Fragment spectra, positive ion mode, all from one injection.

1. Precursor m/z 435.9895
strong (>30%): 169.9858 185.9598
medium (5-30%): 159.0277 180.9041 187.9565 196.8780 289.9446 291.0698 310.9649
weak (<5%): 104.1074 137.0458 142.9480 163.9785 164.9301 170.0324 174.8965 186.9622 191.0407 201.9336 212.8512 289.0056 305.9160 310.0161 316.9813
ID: Likely inorganic or metal-containing ion. (p = 0.80). Retention time: 0.3 min.

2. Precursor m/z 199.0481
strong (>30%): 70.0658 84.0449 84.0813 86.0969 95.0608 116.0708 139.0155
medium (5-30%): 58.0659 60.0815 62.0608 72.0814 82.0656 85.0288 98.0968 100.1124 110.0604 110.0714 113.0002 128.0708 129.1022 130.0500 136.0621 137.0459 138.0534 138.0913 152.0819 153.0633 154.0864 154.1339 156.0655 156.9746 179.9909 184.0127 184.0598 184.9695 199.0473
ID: Small ions: 130.0500 C5H8NO3+, 116.0708 C5H10NO2+, 110.0714 C5H8N3+, 95.0608 C5H7N2+, 84.0449 C4H6NO+, 62.0608 C2H8NO+, 60.0815 C3H10N+, 58.0659 C3H8N+. Retention time: 0.3 min.

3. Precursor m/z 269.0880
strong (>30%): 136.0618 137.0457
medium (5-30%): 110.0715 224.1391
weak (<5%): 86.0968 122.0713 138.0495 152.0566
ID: Likely Inosine, O=c1nc[nH]c2c1ncn2C1OC(CO)C(O)C1O (C10H12N4O5, [M+H]+). Class: Purine nucleosides. (p = 0.89). Retention time: 0.3 min.
Possible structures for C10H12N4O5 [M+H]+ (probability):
- Inosine, O=c1nc[nH]c2c1ncn2C1OC(CO)C(O)C1O, p=0.89
- none of these, p=0.11
Assigned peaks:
- 110.0715 = C5H8N3+
- 136.0618 = C4H10NO4+
- 137.0457 = C5H5N4O+ (piece *n1cnc2c(=O)nc[nH]c21)

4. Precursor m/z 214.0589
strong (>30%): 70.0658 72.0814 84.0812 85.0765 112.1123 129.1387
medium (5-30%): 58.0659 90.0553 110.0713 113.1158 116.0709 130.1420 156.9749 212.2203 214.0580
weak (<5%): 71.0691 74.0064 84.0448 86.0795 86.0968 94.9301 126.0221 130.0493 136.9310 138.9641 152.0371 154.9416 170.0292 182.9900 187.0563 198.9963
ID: Best ion formula, uncertain: C6H13KN3O3+. The call may need more than this one scan. (p = 0.70). Retention time: 0.3 min.
Possible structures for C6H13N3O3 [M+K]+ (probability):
- Citrulline, NC(=O)NCCCC(N)C(=O)O, p=0.53
- none of these, p=0.47
Assigned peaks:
- 58.0659 = C3H8N+
- 70.0658 = C4H8N+
- 72.0814 = C4H10N+
- 84.0448 = C4H6NO+
- 84.0812 = C5H10N+
- 85.0765 = C4H9N2+
- 90.0553 = C3H8NO2+
- 110.0713 = C5H8N3+
- 116.0709 = C5H10NO2+ (CH3KN2O lost)
- 214.0580 = C6H13KN3O3+ (precursor)

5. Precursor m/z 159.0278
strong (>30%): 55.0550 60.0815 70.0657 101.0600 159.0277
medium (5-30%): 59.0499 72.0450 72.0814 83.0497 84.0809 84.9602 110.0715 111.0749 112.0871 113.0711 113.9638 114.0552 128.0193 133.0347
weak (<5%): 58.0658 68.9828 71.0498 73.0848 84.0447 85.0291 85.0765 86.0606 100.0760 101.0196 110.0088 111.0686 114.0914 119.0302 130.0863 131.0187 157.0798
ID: Small ions: 83.0497 C5H7O+, 59.0499 C3H7O+, 55.0550 C4H7+. Retention time: 0.3 min.

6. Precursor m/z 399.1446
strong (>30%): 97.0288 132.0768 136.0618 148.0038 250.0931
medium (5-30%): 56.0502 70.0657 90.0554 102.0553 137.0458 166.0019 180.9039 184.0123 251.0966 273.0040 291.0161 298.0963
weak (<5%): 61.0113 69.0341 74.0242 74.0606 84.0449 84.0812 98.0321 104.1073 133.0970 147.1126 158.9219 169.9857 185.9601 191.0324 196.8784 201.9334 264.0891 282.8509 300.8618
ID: Ion C15H23N6O5S+, likely [M]+ of C15H23N6O5S; structure open. Class: 5'-deoxyribonucleosides. (p = 0.84). Retention time: 0.3 min.
Possible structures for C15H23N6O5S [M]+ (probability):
- S-adenosyl-L-methionine, C[S+](CCC(N)C(=O)O)CC1OC(n2cnc3c(N)ncnc32)C(O)C1O, p=0.30
- C[S+](CCC(N)C(=O)O)C(O)C1OC(n2cnc3c(N)ncnc32)CC1O, p=0.04
- none of these, p=0.66
Assigned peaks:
- 56.0502 = C3H6N+
- 69.0341 = C4H5O+
- 70.0657 = C4H8N+
- 84.0812 = C5H10N+
- 90.0554 = C3H8NO2+
- 97.0288 = C5H5O2+
- 102.0553 = C4H8NO2+
- 132.0768 = C4H10N3O2+
- 137.0458 = C5H5N4O+
- 185.9601 = C4N3O4S+
- 250.0931 = C10H12N5O3+
- 273.0040 = C6H5N6O5S+
- 298.0963 = C11H16N5O3S+

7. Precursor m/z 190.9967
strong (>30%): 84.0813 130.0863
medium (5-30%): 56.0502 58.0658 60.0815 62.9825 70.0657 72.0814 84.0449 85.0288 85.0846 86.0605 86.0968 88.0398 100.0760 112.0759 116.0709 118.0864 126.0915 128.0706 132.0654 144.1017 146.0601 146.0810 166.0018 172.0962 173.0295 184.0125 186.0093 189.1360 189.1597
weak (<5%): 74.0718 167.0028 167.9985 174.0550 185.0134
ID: No annotation. Retention time: 0.3 min.

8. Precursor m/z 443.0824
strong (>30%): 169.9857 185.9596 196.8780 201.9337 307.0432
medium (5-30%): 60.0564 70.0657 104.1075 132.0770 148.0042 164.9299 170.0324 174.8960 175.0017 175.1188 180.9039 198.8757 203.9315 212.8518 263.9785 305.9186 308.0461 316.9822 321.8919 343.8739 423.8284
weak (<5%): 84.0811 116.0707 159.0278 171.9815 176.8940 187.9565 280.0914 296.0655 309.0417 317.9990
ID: Likely inorganic or metal-containing ion. (p = 0.80). Retention time: 0.3 min.

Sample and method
Sample origin: Mus musculus
Mass spectrometer: Q Exactive
Sample metadata: method: C8 column, positive mode, Q Exactive; material: heart slices; latitude and longitude as deposited: 35.19 N, 97.44 W; extract: methanol-water (1:1)
Dataset: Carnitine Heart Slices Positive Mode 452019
